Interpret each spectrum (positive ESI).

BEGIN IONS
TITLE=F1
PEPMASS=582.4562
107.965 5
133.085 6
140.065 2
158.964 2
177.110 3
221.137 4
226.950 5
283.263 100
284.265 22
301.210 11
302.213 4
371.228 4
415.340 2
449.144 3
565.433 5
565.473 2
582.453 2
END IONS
Likely CCCCCCCCCCCCCCCC(=O)OCCOCCOCCOCCOCCOCCOCCO or a close isomer (C30H60O9, [M+NH4]+). Class: Fatty Acyls. Confidence 0.71. Retention time: 794 s.
Fragment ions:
  m/z 582.453 precursor
  m/z 371.228 C16H35O9+
  m/z 301.210 C20H29O2+
  m/z 283.263 C18H35O2+
  m/z 133.085 C6H13O3+
Structure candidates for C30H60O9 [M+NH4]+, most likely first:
  CCCCCCCCCCCCCCCC(=O)OCCOCCOCCOCCOCCOCCOCCO 71%
  something else 29%

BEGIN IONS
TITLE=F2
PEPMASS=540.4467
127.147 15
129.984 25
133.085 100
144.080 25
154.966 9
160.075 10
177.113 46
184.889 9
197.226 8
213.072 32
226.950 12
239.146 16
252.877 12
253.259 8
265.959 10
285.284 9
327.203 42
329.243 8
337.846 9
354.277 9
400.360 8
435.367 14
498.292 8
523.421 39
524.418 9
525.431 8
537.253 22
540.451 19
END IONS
Ion formula probably C28H62NO8+. Confidence 0.60. Retention time: 767 s.
Fragment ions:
  m/z 523.421 C28H59O8+ loss of NH3
  m/z 239.146 C10H23O6+
  m/z 197.226 C14H29+
  m/z 160.075 C10H10NO+
  m/z 127.147 C9H19+

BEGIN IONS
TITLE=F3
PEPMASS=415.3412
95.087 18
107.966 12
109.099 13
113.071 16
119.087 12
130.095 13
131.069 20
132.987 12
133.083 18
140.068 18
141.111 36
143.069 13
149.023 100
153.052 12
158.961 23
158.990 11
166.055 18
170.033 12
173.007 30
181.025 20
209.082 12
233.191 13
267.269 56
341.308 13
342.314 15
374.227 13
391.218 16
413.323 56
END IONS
Ion formula probably C24H47O5+. A better scan would help confirm this. Some main peaks are unassigned, so the spectrum may be mixed. Retention time: 793 s.

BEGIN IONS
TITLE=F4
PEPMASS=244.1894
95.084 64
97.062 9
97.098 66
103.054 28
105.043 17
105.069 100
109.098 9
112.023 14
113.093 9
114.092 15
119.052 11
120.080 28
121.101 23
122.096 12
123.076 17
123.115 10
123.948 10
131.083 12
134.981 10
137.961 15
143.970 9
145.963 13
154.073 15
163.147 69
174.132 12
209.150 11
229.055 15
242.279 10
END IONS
Ion formula probably C13H26NO3+. A better scan would help confirm this. Confidence 0.84. Retention time: 785 s.
Fragment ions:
  m/z 209.150 C13H21O2+ loss of H2O + NH3
  m/z 163.147 C12H19+ loss of CH7NO3
  m/z 131.083 C10H11+
  m/z 123.115 C9H15+
  m/z 121.101 C9H13+
  m/z 113.093 C7H13O+
  m/z 105.069 C8H9+
  m/z 103.054 C8H7+
  m/z 97.098 C7H13+
  m/z 95.084 C7H11+

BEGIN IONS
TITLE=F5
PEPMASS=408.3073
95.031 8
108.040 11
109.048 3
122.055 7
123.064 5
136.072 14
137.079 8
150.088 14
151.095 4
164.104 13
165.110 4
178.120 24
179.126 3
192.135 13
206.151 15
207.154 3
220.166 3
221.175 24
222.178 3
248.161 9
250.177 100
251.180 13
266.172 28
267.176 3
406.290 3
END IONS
Tentative formulas, best first: C24H42NO4+, score 0.80. Assuming C24H42NO4+: peaks explained: 266.172 C15H24NO3+, 250.177 C15H24NO2+, 248.161 C15H22NO2+, 206.151 C13H20NO+, 192.135 C12H18NO+, 178.120 C11H16NO+, 164.104 C10H14NO+, 151.095 C6H15O4+, 137.079 C5H13O4+, 123.064 C4H11O4+, 95.031 C2H7O4+. Retention time: 773 s.

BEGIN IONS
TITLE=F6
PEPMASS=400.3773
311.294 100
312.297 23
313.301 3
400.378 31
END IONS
Tentatively 2-hydroxyethyl-dimethyl-(2-octadecanoyloxyethyl)azanium, CCCCCCCCCCCCCCCCCC(=O)OCC[N+](C)(C)CCO or a related isomer (C24H50NO3, [M]+). Confidence 0.59. Retention time: 766 s.
Fragment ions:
  m/z 400.378 precursor
  m/z 311.294 C20H39O2+ loss of C4H11NO
Structure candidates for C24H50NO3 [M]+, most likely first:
  2-hydroxyethyl-dimethyl-(2-octadecanoyloxyethyl)azanium, CCCCCCCCCCCCCCCCCC(=O)OCC[N+](C)(C)CCO 59%
  something else 41%

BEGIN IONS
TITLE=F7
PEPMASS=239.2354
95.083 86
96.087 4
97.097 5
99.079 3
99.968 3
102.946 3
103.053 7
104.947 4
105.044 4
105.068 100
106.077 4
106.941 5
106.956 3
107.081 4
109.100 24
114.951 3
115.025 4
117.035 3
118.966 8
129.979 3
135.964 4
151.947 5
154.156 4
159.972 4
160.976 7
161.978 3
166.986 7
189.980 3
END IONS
Ion formula probably C16H31O+. Confidence 0.86. Retention time: 755 s.
Fragment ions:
  m/z 109.100 C8H13+
  m/z 95.083 C7H11+
Structure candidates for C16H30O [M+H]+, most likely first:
  Muscone, CC1CCCCCCCCCCCCC(=O)C1 33%
  11-methoxy-6,11-dimethyltrideca-2,6-diene, CC=CCCC(C)=CCCCC(C)(CC)OC 6%
  something else 61%

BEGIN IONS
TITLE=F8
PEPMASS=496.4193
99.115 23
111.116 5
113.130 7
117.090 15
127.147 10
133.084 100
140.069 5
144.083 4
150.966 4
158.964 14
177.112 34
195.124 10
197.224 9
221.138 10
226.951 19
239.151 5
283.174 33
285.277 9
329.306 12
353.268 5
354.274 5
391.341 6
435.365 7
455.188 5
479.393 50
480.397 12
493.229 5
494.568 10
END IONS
Ion formula probably C26H58NO7+. A better scan would help confirm this. Confidence 0.72. Retention time: 766 s.
Fragment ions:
  m/z 479.393 C26H55O7+ loss of NH3
  m/z 435.365 C24H51O6+ loss of C2H7NO
  m/z 283.174 C12H27O7+
  m/z 197.224 C14H29+
  m/z 127.147 C9H19+
  m/z 117.090 C6H13O2+
  m/z 113.130 C8H17+
  m/z 111.116 C8H15+
  m/z 99.115 C7H15+
Structure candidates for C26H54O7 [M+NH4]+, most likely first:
  3,6,9,12,15,18-Hexaoxadotriacontan-1-ol, CCCCCCCCCCCCCCOCCOCCOCCOCCOCCOCCO 25%
  something else 75%

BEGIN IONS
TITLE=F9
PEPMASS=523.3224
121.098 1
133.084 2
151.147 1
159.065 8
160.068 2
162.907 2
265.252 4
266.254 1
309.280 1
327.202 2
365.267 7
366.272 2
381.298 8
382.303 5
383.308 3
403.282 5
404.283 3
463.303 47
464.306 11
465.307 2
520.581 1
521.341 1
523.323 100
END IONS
Tentatively 2,3-diacetyloxypropyl 12-acetyloxyoctadecanoate, CCCCCCC(CCCCCCCCCCC(=O)OCC(COC(C)=O)OC(C)=O)OC(C)=O or a related isomer (C27H48O8, [M+Na]+). Confidence 0.51. Retention time: 806 s.
Fragment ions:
  m/z 523.323 precursor
  m/z 265.252 C18H33O+
  m/z 159.065 C7H11O4+
Structure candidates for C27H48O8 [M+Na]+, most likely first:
  2,3-diacetyloxypropyl 12-acetyloxyoctadecanoate, CCCCCCC(CCCCCCCCCCC(=O)OCC(COC(C)=O)OC(C)=O)OC(C)=O 37%
  1,3-diacetyloxypropan-2-yl 12-acetyloxyoctadecanoate, CCCCCCC(CCCCCCCCCCC(=O)OC(COC(C)=O)COC(C)=O)OC(C)=O 7%
  CCCCCCCC(CCCCCCCCCC(=O)OCC(COC(C)=O)OC(C)=O)OC(C)=O 6%
  2,3-diacetyloxypropyl 3-acetyloxyoctadecanoate, CCCCCCCCCCCCCCCC(CC(=O)OCC(COC(C)=O)OC(C)=O)OC(C)=O 3%
  something else 47%

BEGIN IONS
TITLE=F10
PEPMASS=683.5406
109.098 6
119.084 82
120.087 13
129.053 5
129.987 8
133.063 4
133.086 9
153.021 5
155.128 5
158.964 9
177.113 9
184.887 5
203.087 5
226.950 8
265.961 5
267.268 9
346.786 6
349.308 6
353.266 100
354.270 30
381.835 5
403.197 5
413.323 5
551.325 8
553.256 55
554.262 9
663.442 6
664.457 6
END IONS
The ion is C38H76NaO8+. A better scan would help confirm this. Confidence 0.93. Retention time: 748 s.
Fragment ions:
  m/z 267.268 C18H35O+
  m/z 203.087 C7H16NaO5+
  m/z 133.063 C9H9O+
  m/z 129.053 C6H9O3+
  m/z 119.084 C9H11+

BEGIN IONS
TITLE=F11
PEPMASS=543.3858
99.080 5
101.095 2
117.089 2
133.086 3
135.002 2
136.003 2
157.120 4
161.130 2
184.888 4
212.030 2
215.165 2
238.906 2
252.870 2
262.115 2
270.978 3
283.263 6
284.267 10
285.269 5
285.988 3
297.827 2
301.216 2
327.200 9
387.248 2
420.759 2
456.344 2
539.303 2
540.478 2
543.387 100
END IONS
The ion is C28H56NaO8+. This ion alone may not settle the call. Retention time: 796 s.

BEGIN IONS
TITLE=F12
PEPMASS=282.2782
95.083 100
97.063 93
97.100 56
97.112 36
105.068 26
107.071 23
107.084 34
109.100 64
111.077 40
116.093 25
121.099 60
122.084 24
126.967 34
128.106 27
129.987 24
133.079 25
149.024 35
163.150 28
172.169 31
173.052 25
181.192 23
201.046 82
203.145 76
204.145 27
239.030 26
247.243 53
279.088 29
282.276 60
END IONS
Ion formula probably C18H36NO+. Some main peaks are unassigned, so the spectrum may be mixed. Retention time: 748 s.

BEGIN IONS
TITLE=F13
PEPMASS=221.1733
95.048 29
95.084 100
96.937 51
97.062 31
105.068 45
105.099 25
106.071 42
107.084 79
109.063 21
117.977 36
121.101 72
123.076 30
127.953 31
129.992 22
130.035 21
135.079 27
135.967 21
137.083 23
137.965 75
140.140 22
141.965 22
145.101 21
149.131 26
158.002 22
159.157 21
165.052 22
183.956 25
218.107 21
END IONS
Unassigned. Retention time: 782 s.

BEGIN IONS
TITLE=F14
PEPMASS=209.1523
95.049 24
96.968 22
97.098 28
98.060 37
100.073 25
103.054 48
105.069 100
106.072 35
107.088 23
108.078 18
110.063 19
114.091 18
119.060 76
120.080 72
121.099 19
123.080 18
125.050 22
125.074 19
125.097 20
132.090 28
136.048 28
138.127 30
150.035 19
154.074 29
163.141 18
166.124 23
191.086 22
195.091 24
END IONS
Fragments with one fitting formula: 138.127 C9H16N+, 125.097 C8H13O+, 97.098 C7H13+. Retention time: 776 s.

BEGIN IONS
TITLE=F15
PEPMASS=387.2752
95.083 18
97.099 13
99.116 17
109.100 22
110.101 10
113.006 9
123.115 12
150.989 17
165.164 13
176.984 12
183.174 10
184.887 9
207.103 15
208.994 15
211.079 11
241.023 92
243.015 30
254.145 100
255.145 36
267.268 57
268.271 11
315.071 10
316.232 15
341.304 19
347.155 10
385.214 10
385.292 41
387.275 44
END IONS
Fragments with one fitting formula: 165.164 C12H21+, 99.116 C7H15+, 97.099 C7H13+. Retention time: 811 s.

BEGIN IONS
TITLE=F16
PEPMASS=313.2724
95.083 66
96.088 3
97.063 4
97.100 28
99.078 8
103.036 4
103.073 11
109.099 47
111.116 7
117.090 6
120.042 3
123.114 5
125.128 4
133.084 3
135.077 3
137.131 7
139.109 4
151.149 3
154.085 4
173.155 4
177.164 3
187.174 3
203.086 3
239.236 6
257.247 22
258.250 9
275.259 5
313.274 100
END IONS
Probably MG 16:0, C19H38O4, as [M+H-H2O]+. Confidence 0.71. Retention time: 758 s.
Fragment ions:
  m/z 313.274 precursor
  m/z 257.247 C16H33O2+ loss of C3H4O
  m/z 239.236 C16H31O+ loss of C3H6O2
  m/z 139.109 C9H15O+
  m/z 137.131 C10H17+
  m/z 135.077 C9H11O+
  m/z 123.114 C9H15+
  m/z 117.090 C6H13O2+
  m/z 111.116 C8H15+
  m/z 109.099 C8H13+
  m/z 103.073 C5H11O2+
  m/z 99.078 C6H11O+
  m/z 97.100 C7H13+
  m/z 97.063 C6H9O+
  m/z 95.083 C7H11+

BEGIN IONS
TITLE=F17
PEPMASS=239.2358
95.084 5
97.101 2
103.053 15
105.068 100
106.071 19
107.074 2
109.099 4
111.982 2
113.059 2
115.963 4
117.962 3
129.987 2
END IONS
Ion formula probably C16H31O+. This ion alone may not settle the call. Some main peaks are unassigned, so the spectrum may be mixed. Retention time: 794 s.

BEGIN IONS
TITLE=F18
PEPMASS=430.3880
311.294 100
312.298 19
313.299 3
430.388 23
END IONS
Tentatively bis(2-hydroxyethyl)-methyl-(2-octadecanoyloxyethyl)azanium, CCCCCCCCCCCCCCCCCC(=O)OCC[N+](C)(CCO)CCO or a related isomer (C25H52NO4, [M]+). Confidence 0.62. Retention time: 749 s.
Fragment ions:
  m/z 430.388 precursor
  m/z 311.294 C20H39O2+
Structure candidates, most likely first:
  bis(2-hydroxyethyl)-methyl-(2-octadecanoyloxyethyl)azanium, CCCCCCCCCCCCCCCCCC(=O)OCC[N+](C)(CCO)CCO as [M]+ 62%
  2-(2-prop-2-enoxyethoxy)ethyl octadecanoate, C=CCOCCOCCOC(=O)CCCCCCCCCCCCCCCCC as [M+NH4]+ 4%
  2-[2-[2-(methylamino)ethoxy]ethoxy]ethyl octadecanoate, CCCCCCCCCCCCCCCCCC(=O)OCCOCCOCCNC as [M+H]+ 3%
  something else 31%

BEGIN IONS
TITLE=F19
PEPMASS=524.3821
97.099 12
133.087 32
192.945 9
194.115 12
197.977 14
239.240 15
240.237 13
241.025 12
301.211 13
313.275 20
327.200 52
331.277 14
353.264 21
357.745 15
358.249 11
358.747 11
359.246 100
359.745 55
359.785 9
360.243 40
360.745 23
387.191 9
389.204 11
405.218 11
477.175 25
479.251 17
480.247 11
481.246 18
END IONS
Fragments with one fitting formula: 97.099 C7H13+. Retention time: 760 s.

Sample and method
Source: Xenorhabdus
Mass spectrometer: impact
Preparation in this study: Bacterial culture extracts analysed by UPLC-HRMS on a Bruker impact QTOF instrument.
Data set: Xenorhabdus Photorhabdus GoetheUni
